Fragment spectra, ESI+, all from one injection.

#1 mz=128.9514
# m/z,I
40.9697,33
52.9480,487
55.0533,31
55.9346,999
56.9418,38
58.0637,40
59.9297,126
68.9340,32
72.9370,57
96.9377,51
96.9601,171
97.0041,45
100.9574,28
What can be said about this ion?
Likely inorganic or metal-containing ion. Confidence 0.80.

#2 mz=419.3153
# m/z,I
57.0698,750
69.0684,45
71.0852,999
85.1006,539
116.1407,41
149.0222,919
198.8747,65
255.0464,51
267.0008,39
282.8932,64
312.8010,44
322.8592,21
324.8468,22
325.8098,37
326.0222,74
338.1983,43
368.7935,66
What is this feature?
Fragments with one fitting formula: 85.1006 C6H13+, 71.0852 C5H11+, 57.0698 C4H9+.

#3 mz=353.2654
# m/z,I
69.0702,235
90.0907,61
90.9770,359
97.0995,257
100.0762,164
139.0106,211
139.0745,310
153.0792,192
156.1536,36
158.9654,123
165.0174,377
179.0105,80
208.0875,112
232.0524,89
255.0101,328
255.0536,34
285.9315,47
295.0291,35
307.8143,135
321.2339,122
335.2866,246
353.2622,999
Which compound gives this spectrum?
Fragments with one fitting formula: 90.0907 C4H12NO+, 69.0702 C5H9+.

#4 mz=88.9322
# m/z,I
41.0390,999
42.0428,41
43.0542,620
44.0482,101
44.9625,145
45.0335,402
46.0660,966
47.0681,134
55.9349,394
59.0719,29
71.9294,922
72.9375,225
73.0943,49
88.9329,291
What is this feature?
Likely iron adduct ion: FeHO2+. Confidence 0.97.

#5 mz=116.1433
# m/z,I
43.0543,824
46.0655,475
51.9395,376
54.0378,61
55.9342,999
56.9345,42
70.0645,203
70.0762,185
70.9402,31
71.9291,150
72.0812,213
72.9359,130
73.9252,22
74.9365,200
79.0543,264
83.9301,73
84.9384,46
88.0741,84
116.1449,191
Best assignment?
Ion C7H18N+, likely [M+H]+ of C7H17N; structure open. Much of the strong signal is not assigned to this ion.

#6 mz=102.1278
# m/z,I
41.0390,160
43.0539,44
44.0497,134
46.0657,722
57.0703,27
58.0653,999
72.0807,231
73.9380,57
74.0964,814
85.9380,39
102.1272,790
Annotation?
[M+H]+ of C6H15N, probably Triethylamine, CCN(CC)CC. Class: Organonitrogen compounds. Confidence 0.80.
Structure candidates for C6H15N [M+H]+, most likely first: Triethylamine, CCN(CC)CC, p=0.80; not listed, p=0.20
Fragment ions: 102.1272 C6H16N+ (precursor); 74.0964 C4H12N+; 72.0807 C4H10N+; 58.0653 C3H8N+; 46.0657 C2H8N+; 44.0497 C2H6N+; 43.0539 C3H7+; 41.0390 C3H5+

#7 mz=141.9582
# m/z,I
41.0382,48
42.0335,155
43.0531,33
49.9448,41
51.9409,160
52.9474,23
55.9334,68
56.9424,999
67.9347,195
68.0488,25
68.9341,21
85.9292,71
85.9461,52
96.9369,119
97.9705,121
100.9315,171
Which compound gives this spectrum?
Likely inorganic or metal-containing ion. Confidence 0.80.

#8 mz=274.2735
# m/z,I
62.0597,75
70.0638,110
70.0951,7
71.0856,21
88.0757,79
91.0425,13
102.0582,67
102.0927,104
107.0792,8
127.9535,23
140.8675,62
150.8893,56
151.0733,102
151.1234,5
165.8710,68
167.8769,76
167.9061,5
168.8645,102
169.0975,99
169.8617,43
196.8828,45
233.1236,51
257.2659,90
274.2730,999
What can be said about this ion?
Fragments with one fitting formula: 88.0757 C4H10NO+, 71.0856 C5H11+, 62.0597 C2H8NO+.

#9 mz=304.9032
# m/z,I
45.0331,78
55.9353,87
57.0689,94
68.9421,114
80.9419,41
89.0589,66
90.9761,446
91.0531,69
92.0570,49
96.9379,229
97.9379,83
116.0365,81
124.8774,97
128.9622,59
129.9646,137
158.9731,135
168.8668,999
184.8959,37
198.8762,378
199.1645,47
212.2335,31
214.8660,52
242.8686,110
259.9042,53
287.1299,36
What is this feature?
Likely inorganic or metal-containing ion. Confidence 0.80.

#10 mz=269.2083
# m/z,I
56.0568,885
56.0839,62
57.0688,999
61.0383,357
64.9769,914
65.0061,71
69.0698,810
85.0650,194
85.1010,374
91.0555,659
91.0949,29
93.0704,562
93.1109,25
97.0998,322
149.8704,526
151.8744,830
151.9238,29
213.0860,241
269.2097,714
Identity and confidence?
Fragments with one fitting formula: 85.1010 C6H13+, 69.0698 C5H9+.

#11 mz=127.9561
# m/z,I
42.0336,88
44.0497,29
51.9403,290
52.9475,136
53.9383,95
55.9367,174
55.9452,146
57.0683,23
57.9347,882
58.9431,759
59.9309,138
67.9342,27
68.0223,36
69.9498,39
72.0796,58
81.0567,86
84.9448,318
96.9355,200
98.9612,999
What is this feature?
Likely inorganic or metal-containing ion. Confidence 0.80.

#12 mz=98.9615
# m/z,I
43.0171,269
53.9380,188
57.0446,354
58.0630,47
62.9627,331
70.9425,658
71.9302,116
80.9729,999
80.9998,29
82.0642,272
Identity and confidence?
Likely inorganic or metal-containing ion. Confidence 0.80.

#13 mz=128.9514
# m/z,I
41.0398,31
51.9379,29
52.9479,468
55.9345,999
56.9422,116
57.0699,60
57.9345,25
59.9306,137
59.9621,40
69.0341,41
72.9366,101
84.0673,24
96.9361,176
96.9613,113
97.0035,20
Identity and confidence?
Likely inorganic or metal-containing ion. Confidence 0.80.

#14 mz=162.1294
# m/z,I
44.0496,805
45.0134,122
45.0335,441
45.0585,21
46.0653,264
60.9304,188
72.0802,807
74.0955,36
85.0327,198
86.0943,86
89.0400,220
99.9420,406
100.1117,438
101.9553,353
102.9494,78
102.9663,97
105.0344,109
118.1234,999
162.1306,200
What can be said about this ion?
Fragments with one fitting formula: 100.1117 C6H14N+, 72.0802 C4H10N+, 46.0653 C2H8N+, 44.0496 C2H6N+.

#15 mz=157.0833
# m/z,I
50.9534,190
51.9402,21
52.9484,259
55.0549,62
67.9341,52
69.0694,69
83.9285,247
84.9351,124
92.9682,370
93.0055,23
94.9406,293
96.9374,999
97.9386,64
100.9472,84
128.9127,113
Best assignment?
Likely inorganic or metal-containing ion. Confidence 0.80.

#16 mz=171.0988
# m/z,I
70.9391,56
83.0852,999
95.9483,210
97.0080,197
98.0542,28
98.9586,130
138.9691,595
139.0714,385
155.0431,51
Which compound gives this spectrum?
Neutral losses: CH4O to 139.0714.

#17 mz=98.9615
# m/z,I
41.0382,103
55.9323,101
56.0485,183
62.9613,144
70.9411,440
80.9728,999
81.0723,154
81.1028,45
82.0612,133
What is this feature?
Likely inorganic or metal-containing ion. Confidence 0.80.

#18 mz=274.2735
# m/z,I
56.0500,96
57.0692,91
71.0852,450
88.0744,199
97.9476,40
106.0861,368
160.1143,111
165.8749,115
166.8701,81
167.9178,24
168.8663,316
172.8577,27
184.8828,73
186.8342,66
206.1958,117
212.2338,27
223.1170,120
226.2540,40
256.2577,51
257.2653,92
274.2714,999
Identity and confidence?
Fragments with one fitting formula: 106.0861 C4H12NO2+, 71.0852 C5H11+, 57.0692 C4H9+, 56.0500 C3H6N+.

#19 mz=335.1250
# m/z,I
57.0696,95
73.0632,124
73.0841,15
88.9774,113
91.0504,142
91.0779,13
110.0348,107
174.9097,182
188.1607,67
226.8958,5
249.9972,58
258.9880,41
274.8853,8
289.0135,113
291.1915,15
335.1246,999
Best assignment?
Best ion formula, uncertain: C19H20NaO4+.

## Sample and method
Sample origin: Homo sapiens
MS platform: 6545 Q-TOF LC/MS
Study: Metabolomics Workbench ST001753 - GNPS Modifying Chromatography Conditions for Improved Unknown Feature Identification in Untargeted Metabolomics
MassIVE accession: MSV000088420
